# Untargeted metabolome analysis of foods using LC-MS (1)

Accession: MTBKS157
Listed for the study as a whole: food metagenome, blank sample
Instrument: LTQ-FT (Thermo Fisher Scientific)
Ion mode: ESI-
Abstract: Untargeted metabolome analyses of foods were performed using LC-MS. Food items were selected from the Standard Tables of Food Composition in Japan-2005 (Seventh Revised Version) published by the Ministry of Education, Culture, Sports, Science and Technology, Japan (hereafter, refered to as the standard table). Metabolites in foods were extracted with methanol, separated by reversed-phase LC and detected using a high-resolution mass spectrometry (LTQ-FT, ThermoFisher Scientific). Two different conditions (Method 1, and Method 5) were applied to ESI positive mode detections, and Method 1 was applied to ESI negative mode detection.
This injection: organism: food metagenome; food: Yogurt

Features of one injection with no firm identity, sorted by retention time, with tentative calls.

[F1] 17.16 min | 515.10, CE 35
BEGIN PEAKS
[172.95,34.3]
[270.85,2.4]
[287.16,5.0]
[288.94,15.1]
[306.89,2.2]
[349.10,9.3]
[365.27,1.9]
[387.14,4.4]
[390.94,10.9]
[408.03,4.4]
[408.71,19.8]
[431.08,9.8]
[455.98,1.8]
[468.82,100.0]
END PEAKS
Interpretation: Reads as inorganic or metal-containing ion.

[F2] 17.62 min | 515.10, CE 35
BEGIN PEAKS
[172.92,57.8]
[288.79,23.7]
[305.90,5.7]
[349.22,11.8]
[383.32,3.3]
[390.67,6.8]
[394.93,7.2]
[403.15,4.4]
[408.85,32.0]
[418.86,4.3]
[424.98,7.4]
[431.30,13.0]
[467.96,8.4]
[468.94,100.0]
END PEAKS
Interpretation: Reads as inorganic or metal-containing ion.

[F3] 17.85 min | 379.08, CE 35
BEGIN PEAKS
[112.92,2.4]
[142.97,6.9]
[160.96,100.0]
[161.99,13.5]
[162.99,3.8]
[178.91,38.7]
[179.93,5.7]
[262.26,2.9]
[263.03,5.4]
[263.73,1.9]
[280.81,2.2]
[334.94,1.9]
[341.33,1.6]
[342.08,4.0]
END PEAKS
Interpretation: Reads as inorganic or metal-containing ion.

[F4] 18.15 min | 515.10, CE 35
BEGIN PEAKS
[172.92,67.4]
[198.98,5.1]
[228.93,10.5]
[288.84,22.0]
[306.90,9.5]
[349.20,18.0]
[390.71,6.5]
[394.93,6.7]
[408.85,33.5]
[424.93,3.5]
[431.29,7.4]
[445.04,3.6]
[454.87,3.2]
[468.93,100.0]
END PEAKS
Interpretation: Reads as inorganic or metal-containing ion.

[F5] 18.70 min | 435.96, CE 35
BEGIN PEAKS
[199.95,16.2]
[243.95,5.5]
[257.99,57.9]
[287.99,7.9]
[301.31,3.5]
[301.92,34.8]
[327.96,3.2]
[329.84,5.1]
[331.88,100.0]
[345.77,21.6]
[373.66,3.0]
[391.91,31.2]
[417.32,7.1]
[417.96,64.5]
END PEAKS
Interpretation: Reads as inorganic or metal-containing ion.

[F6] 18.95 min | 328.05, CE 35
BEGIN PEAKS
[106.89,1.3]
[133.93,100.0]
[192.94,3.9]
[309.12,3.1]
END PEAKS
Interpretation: Reads as inorganic or metal-containing ion.

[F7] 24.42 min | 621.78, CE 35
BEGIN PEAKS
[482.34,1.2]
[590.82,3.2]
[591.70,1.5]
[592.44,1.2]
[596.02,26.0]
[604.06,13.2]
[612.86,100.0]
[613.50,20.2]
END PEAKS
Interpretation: Reads as inorganic or metal-containing ion.

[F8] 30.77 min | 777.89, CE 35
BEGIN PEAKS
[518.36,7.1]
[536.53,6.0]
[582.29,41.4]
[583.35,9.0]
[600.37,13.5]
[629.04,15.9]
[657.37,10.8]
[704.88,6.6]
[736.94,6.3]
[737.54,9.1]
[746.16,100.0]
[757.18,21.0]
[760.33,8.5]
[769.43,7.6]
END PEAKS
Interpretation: Reads as multiply charged ion. This ion alone may not settle the call.

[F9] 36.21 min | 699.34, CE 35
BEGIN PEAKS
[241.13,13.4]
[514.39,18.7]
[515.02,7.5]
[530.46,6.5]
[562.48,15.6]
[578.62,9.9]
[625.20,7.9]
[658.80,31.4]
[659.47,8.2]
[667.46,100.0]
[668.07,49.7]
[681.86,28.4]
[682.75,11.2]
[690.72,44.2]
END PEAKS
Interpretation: Reads as multiply charged ion. This ion alone may not settle the call.

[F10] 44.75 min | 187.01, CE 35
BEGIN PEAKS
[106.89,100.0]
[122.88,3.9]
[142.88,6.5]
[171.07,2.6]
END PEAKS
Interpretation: Reads as inorganic or metal-containing ion. The spectrum may be mixed.

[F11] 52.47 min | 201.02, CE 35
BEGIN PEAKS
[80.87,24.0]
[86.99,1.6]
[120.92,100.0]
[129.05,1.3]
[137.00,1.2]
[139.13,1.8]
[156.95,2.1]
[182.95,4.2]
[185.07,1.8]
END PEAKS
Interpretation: Reads as inorganic or metal-containing ion. The spectrum may be mixed.

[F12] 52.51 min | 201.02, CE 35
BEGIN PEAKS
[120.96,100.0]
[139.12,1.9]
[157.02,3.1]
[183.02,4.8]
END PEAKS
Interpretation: Reads as inorganic or metal-containing ion.

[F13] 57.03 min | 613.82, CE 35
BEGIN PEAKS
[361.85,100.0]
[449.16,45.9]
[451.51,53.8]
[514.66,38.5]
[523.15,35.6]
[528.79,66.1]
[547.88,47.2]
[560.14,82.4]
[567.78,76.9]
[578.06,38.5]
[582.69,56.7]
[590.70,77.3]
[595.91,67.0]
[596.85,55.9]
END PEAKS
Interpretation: Reads as inorganic or metal-containing ion. The spectrum may be mixed.

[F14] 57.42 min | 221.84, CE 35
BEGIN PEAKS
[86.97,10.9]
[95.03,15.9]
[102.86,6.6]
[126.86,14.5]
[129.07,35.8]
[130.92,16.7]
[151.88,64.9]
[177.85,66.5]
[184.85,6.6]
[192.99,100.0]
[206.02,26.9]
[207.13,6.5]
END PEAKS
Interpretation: Reads as inorganic or metal-containing ion.

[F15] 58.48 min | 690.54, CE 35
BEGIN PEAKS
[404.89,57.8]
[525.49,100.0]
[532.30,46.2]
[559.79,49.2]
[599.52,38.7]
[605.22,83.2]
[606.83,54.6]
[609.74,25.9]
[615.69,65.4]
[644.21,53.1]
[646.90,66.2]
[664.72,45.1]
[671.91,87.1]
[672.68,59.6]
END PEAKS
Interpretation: Reads as inorganic or metal-containing ion. The spectrum may be mixed.

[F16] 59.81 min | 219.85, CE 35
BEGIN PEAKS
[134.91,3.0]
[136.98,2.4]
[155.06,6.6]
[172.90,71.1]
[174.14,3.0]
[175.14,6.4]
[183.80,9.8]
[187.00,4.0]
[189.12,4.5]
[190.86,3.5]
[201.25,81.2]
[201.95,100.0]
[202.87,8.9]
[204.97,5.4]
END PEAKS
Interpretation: Reads as inorganic or metal-containing ion.

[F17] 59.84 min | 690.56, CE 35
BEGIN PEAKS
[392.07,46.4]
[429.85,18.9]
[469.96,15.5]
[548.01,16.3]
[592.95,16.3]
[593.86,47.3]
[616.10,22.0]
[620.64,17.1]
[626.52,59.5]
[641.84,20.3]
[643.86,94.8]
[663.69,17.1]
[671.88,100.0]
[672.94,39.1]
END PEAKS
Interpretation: Reads as inorganic or metal-containing ion. The spectrum may be mixed.

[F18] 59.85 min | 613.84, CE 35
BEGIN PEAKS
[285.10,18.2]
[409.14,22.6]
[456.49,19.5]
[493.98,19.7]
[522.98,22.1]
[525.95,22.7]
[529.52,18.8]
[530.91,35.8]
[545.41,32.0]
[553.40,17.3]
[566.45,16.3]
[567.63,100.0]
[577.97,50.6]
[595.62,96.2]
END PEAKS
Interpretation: Reads as inorganic or metal-containing ion. The spectrum may be mixed.

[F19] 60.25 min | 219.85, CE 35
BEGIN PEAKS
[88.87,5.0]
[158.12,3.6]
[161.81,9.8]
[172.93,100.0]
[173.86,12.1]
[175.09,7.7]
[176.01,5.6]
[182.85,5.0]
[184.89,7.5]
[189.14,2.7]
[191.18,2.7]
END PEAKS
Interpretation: Reads as inorganic or metal-containing ion.

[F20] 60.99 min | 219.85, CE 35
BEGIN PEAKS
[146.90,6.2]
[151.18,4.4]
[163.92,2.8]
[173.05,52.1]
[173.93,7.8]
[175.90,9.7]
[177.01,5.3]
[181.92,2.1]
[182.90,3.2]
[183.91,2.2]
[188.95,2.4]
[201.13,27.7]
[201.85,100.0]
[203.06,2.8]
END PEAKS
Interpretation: Reads as inorganic or metal-containing ion.

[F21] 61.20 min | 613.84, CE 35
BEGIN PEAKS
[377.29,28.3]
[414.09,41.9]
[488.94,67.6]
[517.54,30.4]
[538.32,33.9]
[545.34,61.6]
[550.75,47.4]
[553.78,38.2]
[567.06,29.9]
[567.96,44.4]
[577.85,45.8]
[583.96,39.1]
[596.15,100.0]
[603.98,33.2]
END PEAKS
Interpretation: Reads as inorganic or metal-containing ion. The spectrum may be mixed.

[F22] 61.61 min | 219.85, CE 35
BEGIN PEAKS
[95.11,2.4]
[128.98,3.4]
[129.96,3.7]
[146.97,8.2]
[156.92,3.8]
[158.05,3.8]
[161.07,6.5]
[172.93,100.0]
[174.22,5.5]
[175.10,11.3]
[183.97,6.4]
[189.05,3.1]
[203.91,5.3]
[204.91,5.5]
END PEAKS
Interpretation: Reads as inorganic or metal-containing ion. The spectrum may be mixed.

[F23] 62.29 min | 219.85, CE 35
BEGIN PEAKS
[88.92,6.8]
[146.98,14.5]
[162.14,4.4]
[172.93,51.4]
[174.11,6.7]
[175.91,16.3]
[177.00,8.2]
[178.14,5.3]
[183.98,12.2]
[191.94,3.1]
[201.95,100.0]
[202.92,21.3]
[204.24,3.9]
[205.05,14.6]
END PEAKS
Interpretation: Reads as inorganic or metal-containing ion.

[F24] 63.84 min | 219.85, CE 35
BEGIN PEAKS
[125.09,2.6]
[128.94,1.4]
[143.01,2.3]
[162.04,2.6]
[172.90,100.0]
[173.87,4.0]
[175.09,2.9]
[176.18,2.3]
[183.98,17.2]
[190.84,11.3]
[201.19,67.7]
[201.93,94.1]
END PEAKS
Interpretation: Reads as inorganic or metal-containing ion.

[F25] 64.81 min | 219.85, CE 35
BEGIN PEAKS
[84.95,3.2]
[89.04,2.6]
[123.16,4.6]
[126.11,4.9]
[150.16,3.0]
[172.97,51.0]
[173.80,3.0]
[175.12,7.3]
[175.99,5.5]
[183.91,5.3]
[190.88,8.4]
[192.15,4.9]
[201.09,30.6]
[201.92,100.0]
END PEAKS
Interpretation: Reads as inorganic or metal-containing ion. The spectrum may be mixed.

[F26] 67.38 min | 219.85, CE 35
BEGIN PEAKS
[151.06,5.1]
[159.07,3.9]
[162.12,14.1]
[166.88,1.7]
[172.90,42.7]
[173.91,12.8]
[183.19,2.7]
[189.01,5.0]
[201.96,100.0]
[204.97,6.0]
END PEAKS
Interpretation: Reads as inorganic or metal-containing ion.

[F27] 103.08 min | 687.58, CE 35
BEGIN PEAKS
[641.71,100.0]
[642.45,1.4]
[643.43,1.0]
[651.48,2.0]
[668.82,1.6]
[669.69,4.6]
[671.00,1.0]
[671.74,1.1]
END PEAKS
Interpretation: Reads as inorganic or metal-containing ion.

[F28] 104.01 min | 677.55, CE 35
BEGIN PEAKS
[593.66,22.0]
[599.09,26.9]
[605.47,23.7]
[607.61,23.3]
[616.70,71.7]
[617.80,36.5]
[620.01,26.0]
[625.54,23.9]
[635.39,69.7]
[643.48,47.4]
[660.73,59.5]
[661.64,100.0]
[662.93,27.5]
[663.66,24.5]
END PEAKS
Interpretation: Reads as inorganic or metal-containing ion.

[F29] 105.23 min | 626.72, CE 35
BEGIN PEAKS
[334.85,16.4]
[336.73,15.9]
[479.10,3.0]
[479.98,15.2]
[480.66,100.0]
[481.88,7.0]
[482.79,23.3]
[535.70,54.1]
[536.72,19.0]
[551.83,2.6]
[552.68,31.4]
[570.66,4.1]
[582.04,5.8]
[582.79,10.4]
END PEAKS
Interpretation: Reads as inorganic or metal-containing ion.
